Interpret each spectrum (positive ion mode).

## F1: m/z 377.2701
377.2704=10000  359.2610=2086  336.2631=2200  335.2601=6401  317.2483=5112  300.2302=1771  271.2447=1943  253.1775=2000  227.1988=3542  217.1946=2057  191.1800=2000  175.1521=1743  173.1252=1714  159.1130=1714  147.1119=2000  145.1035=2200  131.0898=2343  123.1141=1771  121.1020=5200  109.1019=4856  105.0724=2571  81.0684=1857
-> Mass differences fit C2H2O to 335.2601, C2H4O2 to 317.2483. The ion is C23H37O4+. It comes off at 6.2 min.

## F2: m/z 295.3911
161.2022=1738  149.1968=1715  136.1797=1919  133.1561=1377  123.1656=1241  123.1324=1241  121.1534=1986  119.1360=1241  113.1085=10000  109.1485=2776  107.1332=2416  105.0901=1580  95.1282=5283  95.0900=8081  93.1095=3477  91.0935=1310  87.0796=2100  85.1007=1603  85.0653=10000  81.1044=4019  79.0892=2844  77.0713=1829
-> Small ions: 85.0653 C5H9O+, 77.0713 C2H9N2O+. Formula: undetermined. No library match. It comes off at 6.2 min.

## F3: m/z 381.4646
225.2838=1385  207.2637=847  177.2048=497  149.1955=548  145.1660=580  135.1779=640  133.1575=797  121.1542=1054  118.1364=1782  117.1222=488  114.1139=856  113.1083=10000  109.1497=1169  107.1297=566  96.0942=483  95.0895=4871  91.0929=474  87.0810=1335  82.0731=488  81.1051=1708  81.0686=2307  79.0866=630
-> Small ions: 113.1083 C6H13N2+, 87.0810 C5H11O+. Formula: undetermined. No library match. It comes off at 6.2 min.

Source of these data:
Species: Homo sapiens
Acquired on: maXis
Material: feces (swab extract)
Extract: 90% ethanol-water
Study: AMG Veg 500 09222016
